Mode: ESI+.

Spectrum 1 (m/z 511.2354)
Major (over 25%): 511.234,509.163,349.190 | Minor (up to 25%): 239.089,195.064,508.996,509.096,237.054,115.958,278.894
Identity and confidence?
Best ion formula, uncertain: C20H40NaO13+. This ion alone may not settle the call. Retention time: 136 s.

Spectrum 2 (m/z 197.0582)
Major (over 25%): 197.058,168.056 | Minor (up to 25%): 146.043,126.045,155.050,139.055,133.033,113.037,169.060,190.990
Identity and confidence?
No formula scored well. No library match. Retention time: 144 s.

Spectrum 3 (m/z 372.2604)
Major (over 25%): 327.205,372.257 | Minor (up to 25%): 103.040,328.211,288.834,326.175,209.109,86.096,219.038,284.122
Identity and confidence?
Low-mass fragments fit 103.040 C4H7O3+, 86.096 C5H12N+. No formula scored well. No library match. Retention time: 141 s.

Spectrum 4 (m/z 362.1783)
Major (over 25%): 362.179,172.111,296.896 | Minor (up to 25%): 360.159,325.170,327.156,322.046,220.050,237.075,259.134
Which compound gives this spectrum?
Best ion formula, uncertain: C16H28NO8+. This scan alone may not settle the call. Much of the strong signal is not assigned to this ion. Retention time: 139 s.

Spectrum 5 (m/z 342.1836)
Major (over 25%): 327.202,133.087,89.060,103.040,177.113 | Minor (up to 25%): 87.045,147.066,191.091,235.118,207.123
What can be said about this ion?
Probably not a sample metabolite as such: magnesium adduct ion, MgC18H28N3S+. Estimated probability 0.64. Retention time: 143 s.

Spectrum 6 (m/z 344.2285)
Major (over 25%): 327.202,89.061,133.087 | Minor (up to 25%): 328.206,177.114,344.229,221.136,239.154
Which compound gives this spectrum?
[M+NH4]+ of C14H30O8, probably heptaethylene glycol, OCCOCCOCCOCCOCCOCCOCCO. Likely class: Organooxygen compounds. This scan alone may not settle the call. Estimated probability 0.89. Retention time: 140 s.
Structure candidates for C14H30O8 [M+NH4]+, most likely first: heptaethylene glycol, OCCOCCOCCOCCOCCOCCOCCO (89%); not listed (11%)
Peak assignments: 344.229 C14H34NO8+ (precursor); 327.202 C14H31O8+ loss of NH3; 177.114 C11H15NO+•

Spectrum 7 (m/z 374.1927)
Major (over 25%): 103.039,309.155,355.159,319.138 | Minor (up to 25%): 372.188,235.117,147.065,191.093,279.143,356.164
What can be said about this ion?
Low-mass fragments fit 103.039 C4H7O3+. No formula scored well. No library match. Retention time: 144 s.

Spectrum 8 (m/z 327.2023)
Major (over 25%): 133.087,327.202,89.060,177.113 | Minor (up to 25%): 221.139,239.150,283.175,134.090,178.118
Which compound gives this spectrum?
Ion formula C14H31O8+; adduct and structure open. Likely class: Organooxygen compounds. This scan alone may not settle the call. Estimated probability 0.98. Retention time: 141 s.
Peak assignments: 327.202 C14H31O8+ (precursor); 283.175 C12H27O7+ loss of C2H4O; 177.113 C8H17O4+; 89.060 C4H9O2+

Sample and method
Organism: Homo sapiens
Instrument: maXis impact HD
Preparation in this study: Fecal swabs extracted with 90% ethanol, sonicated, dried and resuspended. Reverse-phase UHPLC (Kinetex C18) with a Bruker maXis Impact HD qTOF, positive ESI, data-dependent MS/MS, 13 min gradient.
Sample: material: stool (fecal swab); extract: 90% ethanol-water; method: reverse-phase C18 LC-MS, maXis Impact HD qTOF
Title: American Gut Phase 1 - Metabolomics
Tags: human, stool, fecal, metabolome
